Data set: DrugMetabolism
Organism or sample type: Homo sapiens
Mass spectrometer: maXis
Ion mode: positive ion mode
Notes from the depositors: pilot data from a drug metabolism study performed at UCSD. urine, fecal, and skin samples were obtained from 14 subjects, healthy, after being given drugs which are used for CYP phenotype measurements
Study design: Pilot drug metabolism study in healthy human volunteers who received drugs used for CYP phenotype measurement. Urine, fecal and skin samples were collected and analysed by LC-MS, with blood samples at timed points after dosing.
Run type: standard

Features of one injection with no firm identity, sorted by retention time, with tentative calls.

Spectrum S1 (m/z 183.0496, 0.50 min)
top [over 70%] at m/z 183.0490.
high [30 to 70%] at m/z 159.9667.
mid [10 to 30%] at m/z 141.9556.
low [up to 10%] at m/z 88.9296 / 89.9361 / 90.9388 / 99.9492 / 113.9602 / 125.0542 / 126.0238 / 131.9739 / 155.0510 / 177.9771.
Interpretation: Tentative composition C6H7N4O3+. A better scan would help confirm this.

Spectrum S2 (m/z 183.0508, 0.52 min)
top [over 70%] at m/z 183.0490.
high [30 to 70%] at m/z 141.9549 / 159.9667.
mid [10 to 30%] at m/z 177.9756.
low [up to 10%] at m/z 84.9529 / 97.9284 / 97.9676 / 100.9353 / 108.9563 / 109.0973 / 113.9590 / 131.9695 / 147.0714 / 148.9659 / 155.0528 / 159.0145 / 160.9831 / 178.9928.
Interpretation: Reads as inorganic or metal-containing ion. Confidence 0.80.

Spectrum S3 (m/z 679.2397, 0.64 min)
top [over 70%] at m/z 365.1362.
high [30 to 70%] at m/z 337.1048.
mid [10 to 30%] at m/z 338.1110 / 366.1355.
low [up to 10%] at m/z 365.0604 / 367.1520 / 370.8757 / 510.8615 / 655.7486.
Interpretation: Tentative formulas, best first: C36H39O13+ (67% of fragment height). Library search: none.

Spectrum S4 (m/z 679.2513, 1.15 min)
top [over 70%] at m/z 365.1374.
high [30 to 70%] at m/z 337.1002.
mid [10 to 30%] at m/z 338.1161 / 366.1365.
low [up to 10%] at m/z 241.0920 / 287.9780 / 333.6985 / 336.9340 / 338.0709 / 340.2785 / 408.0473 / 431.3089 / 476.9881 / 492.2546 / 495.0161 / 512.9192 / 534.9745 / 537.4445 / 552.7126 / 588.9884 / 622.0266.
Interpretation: Tentative composition C35H35N8O5S+. A better scan would help confirm this. Confidence 0.56.
Possible structures for C35H34N8O5S [M+H]+ (probability): [C-]#[N+]C(=Cc1cc2c(s1)-c1ccc(N(C)CCOC(=O)NCc3ccc(COc4nc(N)nc5nc[nH]c45)cc3)cc1C2(C)C)C(=O)OC 0.16; COC(=O)C(C#N)=Cc1cc2c(s1)-c1ccc(N(C)CCOC(=O)NCc3ccc(COc4nc(N)nc5nc[nH]c45)cc3)cc1C2(C)C 0.07; not listed 0.77

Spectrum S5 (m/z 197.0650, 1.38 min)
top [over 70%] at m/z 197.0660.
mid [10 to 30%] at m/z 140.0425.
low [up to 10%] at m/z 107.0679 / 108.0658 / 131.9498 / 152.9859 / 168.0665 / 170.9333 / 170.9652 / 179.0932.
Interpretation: Ion formula C7H9N4O3+; adduct and structure open. A better scan would help confirm this.

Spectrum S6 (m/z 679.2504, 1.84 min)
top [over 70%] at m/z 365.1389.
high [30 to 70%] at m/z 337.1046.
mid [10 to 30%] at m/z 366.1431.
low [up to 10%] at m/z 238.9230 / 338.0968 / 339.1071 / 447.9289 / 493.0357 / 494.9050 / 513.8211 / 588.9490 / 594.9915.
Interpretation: Formula: undetermined. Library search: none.

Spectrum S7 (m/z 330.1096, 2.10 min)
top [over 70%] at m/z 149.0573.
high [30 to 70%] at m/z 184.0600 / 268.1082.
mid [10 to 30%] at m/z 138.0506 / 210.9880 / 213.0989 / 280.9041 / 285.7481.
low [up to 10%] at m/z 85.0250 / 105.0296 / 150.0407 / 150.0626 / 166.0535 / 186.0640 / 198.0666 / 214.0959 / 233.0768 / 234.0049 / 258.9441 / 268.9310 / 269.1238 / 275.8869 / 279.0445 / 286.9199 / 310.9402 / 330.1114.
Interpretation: Tentative formulas, best first: C16H16N3O5+ (64% of fragment height). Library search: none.

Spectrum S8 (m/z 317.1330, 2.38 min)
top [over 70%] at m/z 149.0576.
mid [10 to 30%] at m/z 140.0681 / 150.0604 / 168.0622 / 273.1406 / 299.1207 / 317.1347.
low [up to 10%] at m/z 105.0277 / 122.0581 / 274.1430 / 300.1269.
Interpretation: Tentative composition C16H22NaO5+. This ion alone may not settle the call. Confidence 0.69.

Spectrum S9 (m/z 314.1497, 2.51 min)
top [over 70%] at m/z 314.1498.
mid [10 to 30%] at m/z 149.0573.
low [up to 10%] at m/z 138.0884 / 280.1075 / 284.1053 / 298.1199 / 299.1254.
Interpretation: Tentative formulas, best first: C17H20N3O3+ (60% of fragment height). If right, neutral C17H19N3O3, [M+H]+. Assuming C17H20N3O3+: assigned ions: 298.1199 C16H16N3O3+, 280.1075 C16H14N3O2+, 138.0884 C3H12N3O3+. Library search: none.

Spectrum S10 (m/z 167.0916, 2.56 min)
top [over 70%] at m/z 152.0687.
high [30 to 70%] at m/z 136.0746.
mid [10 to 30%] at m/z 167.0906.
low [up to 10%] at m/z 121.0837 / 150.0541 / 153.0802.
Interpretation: Tentative formulas, best first: C7H11N4O+ (46% of fragment height). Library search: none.

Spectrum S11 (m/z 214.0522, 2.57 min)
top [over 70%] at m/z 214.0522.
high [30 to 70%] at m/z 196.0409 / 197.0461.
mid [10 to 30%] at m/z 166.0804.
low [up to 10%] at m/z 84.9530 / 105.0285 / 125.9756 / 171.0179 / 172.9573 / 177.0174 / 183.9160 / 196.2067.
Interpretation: Tentative composition C9H12NO3S+. A better scan would help confirm this.

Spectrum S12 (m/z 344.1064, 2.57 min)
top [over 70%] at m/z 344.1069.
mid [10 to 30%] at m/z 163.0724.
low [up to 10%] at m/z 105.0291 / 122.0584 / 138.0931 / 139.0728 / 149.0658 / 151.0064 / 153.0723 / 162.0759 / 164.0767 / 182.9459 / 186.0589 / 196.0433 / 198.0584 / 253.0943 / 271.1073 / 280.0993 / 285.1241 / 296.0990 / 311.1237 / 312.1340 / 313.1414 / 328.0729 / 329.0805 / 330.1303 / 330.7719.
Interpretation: [M+H-H2O]+ of C17H19N3O4S; best candidate, uncertain: 5-hydroxyomeprazole, COc1ccc2nc([S+]([O-])Cc3ncc(CO)c(OC)c3C)[nH]c2c1. A better scan would help confirm this. Confidence 0.54.
Peaks: m/z 105.0291 C2H5N2O3+; m/z 122.0584 C7H8NO+; m/z 153.0723 C9H13S+ (loss of C8H5N3O3); m/z 186.0589 C8H12NO2S+ (loss of C9H6N2O); m/z 196.0433 C9H10NO2S+ (loss of C8H8N2O); m/z 198.0584 C9H12NO2S+ (loss of C8H6N2O); m/z 253.0943 C15H13N2O2+ (loss of C2H5NOS); m/z 271.1073 C15H15N2O3+ (loss of C2H3NS); m/z 285.1241 C16H17N2O3+ (loss of CHNS); m/z 296.0990 C16H14N3O3+ (loss of CH4S); m/z 312.1340 C17H18N3O3+ (loss of S); m/z 328.0729 C16H14N3O3S+ (loss of CH4); m/z 344.1069 C17H18N3O3S+ precursor
Possible structures for C17H19N3O4S [M+H-H2O]+ (probability): 5-hydroxyomeprazole, COc1ccc2nc([S+]([O-])Cc3ncc(CO)c(OC)c3C)[nH]c2c1 0.54; COc1ccc2nc([S+]([O-])Cc3c(C)c(OC)c(C)c[n+]3[O-])[nH]c2c1 0.03; not listed 0.43

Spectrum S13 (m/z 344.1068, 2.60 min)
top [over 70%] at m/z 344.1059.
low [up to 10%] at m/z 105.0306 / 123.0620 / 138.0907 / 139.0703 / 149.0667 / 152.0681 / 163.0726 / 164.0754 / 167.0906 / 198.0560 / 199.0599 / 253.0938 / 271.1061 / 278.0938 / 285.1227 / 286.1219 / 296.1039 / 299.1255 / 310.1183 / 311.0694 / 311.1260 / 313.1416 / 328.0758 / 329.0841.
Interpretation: Tentative composition C17H18N3O3S+. Confidence 0.57.
Peaks: m/z 105.0306 C2H5N2O3+; m/z 138.0907 C8H12NO+; m/z 253.0938 C15H13N2O2+ (loss of C2H5NOS); m/z 271.1061 C15H15N2O3+ (loss of C2H3NS); m/z 285.1227 C16H17N2O3+ (loss of CHNS); m/z 310.1183 C17H16N3O3+ (loss of H2S); m/z 328.0758 C16H14N3O3S+ (loss of CH4); m/z 344.1059 C17H18N3O3S+ precursor

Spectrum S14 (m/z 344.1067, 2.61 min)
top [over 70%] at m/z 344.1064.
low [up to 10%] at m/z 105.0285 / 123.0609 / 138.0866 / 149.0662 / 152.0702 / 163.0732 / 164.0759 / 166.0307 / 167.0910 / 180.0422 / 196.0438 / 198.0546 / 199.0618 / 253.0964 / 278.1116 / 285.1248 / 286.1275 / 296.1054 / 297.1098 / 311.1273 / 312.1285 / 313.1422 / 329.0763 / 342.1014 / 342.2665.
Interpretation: [M+H-H2O]+ of C17H19N3O4S; best candidate, uncertain: 5-hydroxyomeprazole, COc1ccc2nc([S+]([O-])Cc3ncc(CO)c(OC)c3C)[nH]c2c1. A better scan would help confirm this. Confidence 0.54.
Peaks: m/z 105.0285 C2H5N2O3+; m/z 152.0702 C8H10NO2+ (loss of C9H8N2OS); m/z 166.0307 C8H8NOS+ (loss of C9H10N2O2); m/z 196.0438 C9H10NO2S+ (loss of C8H8N2O); m/z 198.0546 C12H8NO2+ (loss of C5H10N2OS); m/z 253.0964 C15H13N2O2+ (loss of C2H5NOS); m/z 285.1248 C16H17N2O3+ (loss of CHNS)
Possible structures for C17H19N3O4S [M+H-H2O]+ (probability): 5-hydroxyomeprazole, COc1ccc2nc([S+]([O-])Cc3ncc(CO)c(OC)c3C)[nH]c2c1 0.54; COc1ccc2nc([S+]([O-])Cc3c(C)c(OC)c(C)c[n+]3[O-])[nH]c2c1 0.03; not listed 0.43

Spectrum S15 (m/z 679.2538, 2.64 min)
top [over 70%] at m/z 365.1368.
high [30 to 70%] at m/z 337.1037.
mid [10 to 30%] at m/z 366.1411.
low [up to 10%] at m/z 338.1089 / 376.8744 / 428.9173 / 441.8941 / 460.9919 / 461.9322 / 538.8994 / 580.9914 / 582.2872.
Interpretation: Tentative composition C38H40NaO10+. This ion alone may not settle the call. Confidence 0.72.
